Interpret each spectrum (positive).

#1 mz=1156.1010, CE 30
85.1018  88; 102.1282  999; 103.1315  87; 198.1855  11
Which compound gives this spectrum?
Ion formula probably C75H144NO6+. What was isolated is the M+1 isotope of that ion. tR 30.1 min.

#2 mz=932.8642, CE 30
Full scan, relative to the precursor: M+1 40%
69.0706  62 [C5H9+]; 71.0862  169 [C5H11+]; 74.0971  235; 81.0705  43 [C6H9+]; 83.0861  85 [C6H11+]; 85.1017  225 [C6H13+]; 88.1126  158; 95.0860  54 [C7H11+]; 97.1017  48 [C7H13+]; 102.1281  999
Best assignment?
Ion formula probably C59H114NO6+. tR 30.2 min.

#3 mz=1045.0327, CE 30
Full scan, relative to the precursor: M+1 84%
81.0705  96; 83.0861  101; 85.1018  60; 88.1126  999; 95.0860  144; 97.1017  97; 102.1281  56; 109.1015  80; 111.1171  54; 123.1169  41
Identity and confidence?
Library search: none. Formula: undetermined. Low-mass fragments fit 111.1171 C8H15+, 109.1015 C8H13+, 102.1281 C6H16N+, 97.1017 C7H13+, 95.0860 C7H11+, 88.1126 C5H14N+, 85.1018 C6H13+, 83.0861 C6H11+, 81.0705 C6H9+. tR 30.1 min.

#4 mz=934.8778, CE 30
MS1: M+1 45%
71.0862  29; 74.0971  59; 85.1018  101 [C6H13+]; 88.1127  74; 97.1016  11; 102.1282  999; 103.1315  28
Annotation?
Ion formula probably C59H116NO6+. This scan alone may not settle the call. tR 30.2 min.

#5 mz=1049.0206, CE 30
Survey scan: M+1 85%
85.1018  79 [C6H13+]; 88.1127  16; 102.1282  999
Identity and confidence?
Ion formula probably C67H134NO6+. tR 30.2 min.

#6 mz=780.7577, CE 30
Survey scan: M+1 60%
71.0862  406 [C5H11+]; 81.0704  636 [C6H9+]; 83.0861  424 [C6H11+]; 95.0861  646 [C7H11+]; 97.1017  528 [C7H13+]; 109.1016  587 [C8H13+]; 135.1167  430 [C10H15+]; 149.1325  610 [C11H17+]; 163.1480  353 [C12H19+]; 369.3513  999 [C27H45+]
What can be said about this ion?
Ion formula probably C53H98NO2+. tR 30.2 min.

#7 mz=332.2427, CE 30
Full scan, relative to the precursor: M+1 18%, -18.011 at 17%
59.0612  68; 60.0816  632 [C3H10N+]; 74.0971  314 [C4H12N+]; 85.1017  90 [C6H13+]; 88.1126  970 [C5H14N+]; 98.9846  177; 102.1282  999 [C6H16N+]; 111.0443  34; 149.0597  127 [C9H9O2+]; 169.0857  72 [C9H13O3+]
What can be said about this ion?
Ion formula probably C17H34NO5+. This ion alone may not settle the call. tR 30.1 min.

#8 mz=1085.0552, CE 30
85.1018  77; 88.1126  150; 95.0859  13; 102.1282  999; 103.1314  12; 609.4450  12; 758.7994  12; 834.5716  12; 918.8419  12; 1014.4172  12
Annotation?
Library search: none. Formula: undetermined. Low-mass fragments fit 102.1282 C6H16N+, 88.1126 C5H14N+, 85.1018 C6H13+. tR 30.1 min.

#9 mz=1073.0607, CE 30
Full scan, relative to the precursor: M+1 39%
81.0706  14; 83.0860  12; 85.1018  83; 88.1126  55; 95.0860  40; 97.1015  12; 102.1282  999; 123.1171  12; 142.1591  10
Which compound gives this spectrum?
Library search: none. Formula: undetermined. Low-mass fragments fit 102.1282 C6H16N+, 88.1126 C5H14N+, 85.1018 C6H13+. tR 30.2 min.

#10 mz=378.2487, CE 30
57.0343  29; 57.0707  26; 60.0816  351; 71.0498  30; 74.0971  570; 85.1017  106 [C6H13+]; 88.1126  362; 97.0654  32; 99.0445  94 [C5H7O2+]; 102.1282  999
Identity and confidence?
Ion formula probably C18H36NO7+. The spectrum may be mixed. tR 30.2 min.

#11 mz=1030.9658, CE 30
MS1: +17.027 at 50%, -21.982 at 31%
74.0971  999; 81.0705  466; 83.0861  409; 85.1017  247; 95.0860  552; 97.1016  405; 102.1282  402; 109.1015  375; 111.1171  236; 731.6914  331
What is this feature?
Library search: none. Formula: undetermined. Low-mass fragments fit 111.1171 C8H15+, 109.1015 C8H13+, 102.1282 C6H16N+, 97.1016 C7H13+, 95.0860 C7H11+, 85.1017 C6H13+, 83.0861 C6H11+, 81.0705 C6H9+, 74.0971 C4H12N+. tR 30.1 min.

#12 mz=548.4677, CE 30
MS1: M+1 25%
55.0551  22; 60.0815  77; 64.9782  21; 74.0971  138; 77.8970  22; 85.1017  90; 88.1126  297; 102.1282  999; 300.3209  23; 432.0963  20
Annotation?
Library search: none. Formula candidates: C34H62NO4+ (score 0.90, explains 62%). Low-mass fragments fit 102.1282 C6H16N+, 88.1126 C5H14N+, 85.1017 C6H13+, 74.0971 C4H12N+, 60.0815 C3H10N+. tR 30.1 min.

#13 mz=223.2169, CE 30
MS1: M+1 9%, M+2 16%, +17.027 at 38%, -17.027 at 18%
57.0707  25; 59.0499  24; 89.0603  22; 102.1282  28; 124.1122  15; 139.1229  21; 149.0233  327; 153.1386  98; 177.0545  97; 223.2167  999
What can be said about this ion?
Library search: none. Formula: undetermined. Low-mass fragments fit 153.1386 C9H17N2+, 139.1229 C8H15N2+, 102.1282 C6H16N+, 57.0707 C4H9+. tR 30.2 min.

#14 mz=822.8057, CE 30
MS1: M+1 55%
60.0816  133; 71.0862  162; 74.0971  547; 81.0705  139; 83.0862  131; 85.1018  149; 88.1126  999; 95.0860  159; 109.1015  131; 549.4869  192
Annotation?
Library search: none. Formula: undetermined. Low-mass fragments fit 109.1015 C8H13+, 95.0860 C7H11+, 88.1126 C5H14N+, 85.1018 C6H13+, 83.0862 C6H11+, 81.0705 C6H9+, 74.0971 C4H12N+, 71.0862 C5H11+, 60.0816 C3H10N+. tR 30.2 min.

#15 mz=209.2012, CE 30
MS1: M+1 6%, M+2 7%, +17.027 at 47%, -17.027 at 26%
83.0610  10 [C4H7N2+]; 83.0862  7 [C6H11+]; 100.1125  18 [C6H14N+]; 110.0968  12 [C7H12N+]; 121.1013  6 [C9H13+]; 125.1075  17 [C7H13N2+]; 139.1230  85 [C8H15N2+]; 149.0233  50; 153.1385  11 [C9H17N2+]; 209.2011  999 [C13H25N2+ (precursor)]
What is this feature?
Ion formula probably C13H25N2+. tR 30.2 min.

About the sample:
Organism or sample type: Homo sapiens
Instrument: Thermo Q Exactive Orbitrap
Study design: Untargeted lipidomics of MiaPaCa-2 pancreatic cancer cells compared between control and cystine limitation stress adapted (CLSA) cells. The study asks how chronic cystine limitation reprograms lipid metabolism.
Material: pancreatic cancer cells
Strain: MiaPaCa-2
Extract: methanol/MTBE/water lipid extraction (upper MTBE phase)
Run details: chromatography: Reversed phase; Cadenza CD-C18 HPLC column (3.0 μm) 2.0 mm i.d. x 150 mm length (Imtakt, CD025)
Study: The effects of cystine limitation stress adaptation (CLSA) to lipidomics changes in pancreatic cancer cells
